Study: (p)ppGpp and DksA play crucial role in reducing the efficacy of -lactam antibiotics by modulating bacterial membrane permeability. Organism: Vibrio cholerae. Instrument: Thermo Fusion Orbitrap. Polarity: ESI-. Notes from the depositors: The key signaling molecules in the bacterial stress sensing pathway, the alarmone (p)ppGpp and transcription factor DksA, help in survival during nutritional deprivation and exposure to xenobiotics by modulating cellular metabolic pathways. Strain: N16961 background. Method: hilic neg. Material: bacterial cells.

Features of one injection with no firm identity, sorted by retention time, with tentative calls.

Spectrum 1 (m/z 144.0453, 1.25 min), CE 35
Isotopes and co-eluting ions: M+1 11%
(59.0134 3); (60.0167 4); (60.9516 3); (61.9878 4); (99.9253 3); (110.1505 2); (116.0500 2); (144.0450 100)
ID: Ion formula probably C9H6NO-. A better scan would help confirm this.

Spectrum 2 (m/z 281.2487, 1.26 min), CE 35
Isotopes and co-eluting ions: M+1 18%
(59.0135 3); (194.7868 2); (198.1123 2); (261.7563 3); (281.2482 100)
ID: Composition C18H33O2-; not identified further. Possibly formed in the source.

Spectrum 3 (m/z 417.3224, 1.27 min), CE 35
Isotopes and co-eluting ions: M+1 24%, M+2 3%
(59.0135 100) C2H3O2-; (374.2445 4)
ID: Composition C23H45O6-; not identified further. Confidence 0.98.

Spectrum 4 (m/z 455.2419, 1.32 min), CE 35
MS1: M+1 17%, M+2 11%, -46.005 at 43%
(57.0179 24); (59.0134 99) C2H3O2-; (66.9231 21); (104.0998 23); (156.9907 31) C2H6O6P-; (163.8445 23); (212.9448 26); (227.2011 99) C14H27O2-; (242.1043 24); (255.2318 43) C16H31O2-; (256.2358 100); (257.2391 74); (258.2415 35); (413.8465 27); (455.2408 38) precursor
ID: Composition C20H40O9P-; not identified further. Likely class: Glycerophospholipids. A better scan would help confirm this. Confidence 0.98.

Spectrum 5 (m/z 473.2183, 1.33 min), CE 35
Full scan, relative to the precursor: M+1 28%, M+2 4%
(59.0135 100) C2H3O2-
ID: Ion formula probably C26H33O8-. Confidence 0.66.

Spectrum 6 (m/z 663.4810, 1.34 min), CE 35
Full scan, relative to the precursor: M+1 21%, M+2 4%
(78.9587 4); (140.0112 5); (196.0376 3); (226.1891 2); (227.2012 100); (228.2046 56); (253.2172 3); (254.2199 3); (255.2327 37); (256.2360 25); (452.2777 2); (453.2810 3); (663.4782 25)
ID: Lipid PE 30:0 (C35H70NO8P, [M-H]-); chains and positions are not fixed. The selected precursor is its M+1 isotope peak. Confidence 0.92.

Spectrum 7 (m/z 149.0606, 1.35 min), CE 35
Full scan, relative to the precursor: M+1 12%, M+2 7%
(59.0135 100) C2H3O2- (loss of C7H6); (77.9328 6); (87.0813 7); (91.9636 6)
ID: C9H9O2-; most likely C9H10O2 as [M-H]-. No structure assigned. Confidence 0.83.

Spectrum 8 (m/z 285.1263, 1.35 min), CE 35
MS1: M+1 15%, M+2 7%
(78.9586 100) O3P-; (111.9869 8); (130.0868 15); (169.1893 8); (189.9878 8); (225.0635 9)
ID: C14H22O4P-; most likely C14H23O4P as [M-H]-. No structure assigned. A better scan would help confirm this. Confidence 0.72.

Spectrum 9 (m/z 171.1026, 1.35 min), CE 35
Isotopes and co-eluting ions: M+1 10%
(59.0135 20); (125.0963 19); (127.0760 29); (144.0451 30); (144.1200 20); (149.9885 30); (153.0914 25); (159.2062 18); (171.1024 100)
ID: Composition C9H15O3-; not identified further.

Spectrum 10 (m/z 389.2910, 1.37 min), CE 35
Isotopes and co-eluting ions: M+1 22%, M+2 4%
(59.0135 100) C2H3O2-
ID: Composition C21H41O6-; not identified further. A better scan would help confirm this. Confidence 0.96.

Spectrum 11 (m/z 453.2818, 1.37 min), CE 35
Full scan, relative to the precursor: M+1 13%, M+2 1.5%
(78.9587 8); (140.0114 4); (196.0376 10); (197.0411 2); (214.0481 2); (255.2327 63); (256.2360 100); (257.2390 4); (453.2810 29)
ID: Composition C21H43NO7P-; not identified further. The selected precursor is its M+1 isotope peak.

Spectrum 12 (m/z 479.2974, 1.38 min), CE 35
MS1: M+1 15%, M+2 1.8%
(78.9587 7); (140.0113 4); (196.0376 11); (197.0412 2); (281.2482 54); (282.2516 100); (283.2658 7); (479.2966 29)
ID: Composition C23H45NO7P-; not identified further. The selected precursor is its M+1 isotope peak.

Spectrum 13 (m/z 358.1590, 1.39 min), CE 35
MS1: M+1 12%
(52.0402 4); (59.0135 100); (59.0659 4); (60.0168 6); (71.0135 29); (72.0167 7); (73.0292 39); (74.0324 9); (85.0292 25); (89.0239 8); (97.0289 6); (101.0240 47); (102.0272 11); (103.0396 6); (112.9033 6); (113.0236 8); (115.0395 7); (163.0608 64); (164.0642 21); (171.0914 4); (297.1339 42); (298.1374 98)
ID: Composition C17H25O8-; not identified further. The selected precursor is its M+1 isotope peak. Confidence 0.98.

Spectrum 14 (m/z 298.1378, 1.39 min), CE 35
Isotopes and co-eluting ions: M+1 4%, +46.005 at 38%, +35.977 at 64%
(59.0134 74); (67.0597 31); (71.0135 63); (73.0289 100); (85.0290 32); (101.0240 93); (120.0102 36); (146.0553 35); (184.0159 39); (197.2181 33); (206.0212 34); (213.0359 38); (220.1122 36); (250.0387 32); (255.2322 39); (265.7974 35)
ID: Composition C15H21O6-; not identified further. The selected precursor is its M+1 isotope peak.

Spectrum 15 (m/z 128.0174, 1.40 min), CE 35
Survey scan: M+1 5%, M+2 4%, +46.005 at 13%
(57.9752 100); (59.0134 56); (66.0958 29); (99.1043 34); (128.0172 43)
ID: Composition C5H6NOS-; not identified further. A better scan would help confirm this.

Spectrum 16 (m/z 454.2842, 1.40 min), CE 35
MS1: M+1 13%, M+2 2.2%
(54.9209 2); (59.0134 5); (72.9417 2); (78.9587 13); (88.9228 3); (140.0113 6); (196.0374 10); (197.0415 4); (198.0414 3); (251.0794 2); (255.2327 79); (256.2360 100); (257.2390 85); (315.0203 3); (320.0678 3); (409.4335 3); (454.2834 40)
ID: Ion formula probably C21H43NO7P-. The selected precursor is its M+2 isotope peak. Confidence 0.82.

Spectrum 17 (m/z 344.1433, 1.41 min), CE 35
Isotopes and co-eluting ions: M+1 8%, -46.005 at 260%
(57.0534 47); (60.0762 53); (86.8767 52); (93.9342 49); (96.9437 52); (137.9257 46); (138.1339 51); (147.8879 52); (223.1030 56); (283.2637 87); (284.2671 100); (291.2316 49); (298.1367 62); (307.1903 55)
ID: Composition C16H23O8-; not identified further. The selected precursor is its M+1 isotope peak.

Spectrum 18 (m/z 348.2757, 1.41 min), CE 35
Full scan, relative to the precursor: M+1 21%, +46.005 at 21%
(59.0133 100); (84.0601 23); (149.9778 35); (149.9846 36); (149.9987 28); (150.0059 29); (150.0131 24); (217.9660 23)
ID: Composition C18H38NO5-; not identified further. A better scan would help confirm this. Some main peaks are unassigned, so the spectrum may be mixed.

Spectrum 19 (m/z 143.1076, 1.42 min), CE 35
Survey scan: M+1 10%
(59.0135 100) C2H3O2- (loss of C6H12); (99.9252 2); (143.1073 28) precursor
ID: C8H15O2-; most likely C8H16O2 as [M-H]-. No structure assigned. Confidence 0.79.
Candidates for C8H16O2 [M-H]-, with the chance of each: Hexyl acetate, CCCCCCOC(C)=O (0.09) | octanoate, CCCCCCCC(=O)O (0.09) | something else (0.82)

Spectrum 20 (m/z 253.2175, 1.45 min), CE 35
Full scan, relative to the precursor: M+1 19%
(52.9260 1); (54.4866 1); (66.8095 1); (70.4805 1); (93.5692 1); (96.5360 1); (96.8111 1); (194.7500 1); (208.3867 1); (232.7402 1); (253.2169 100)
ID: Ion formula probably C16H29O2-. A better scan would help confirm this.

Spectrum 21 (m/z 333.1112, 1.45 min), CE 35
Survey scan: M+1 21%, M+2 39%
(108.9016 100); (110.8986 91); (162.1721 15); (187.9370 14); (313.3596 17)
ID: Composition C15H22ClO6-; not identified further. Another ion of the same compound would help confirm this. Some main peaks are unassigned, so the spectrum may be mixed.

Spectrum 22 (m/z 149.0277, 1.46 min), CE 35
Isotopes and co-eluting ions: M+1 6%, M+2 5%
(56.0459 6); (59.0135 100) C2H3O2- (loss of C3H6OS); (130.0768 7); (146.1934 7)
ID: C5H9O3S-; most likely C5H10O3S as [M-H]-. No structure assigned. Confidence 0.90.
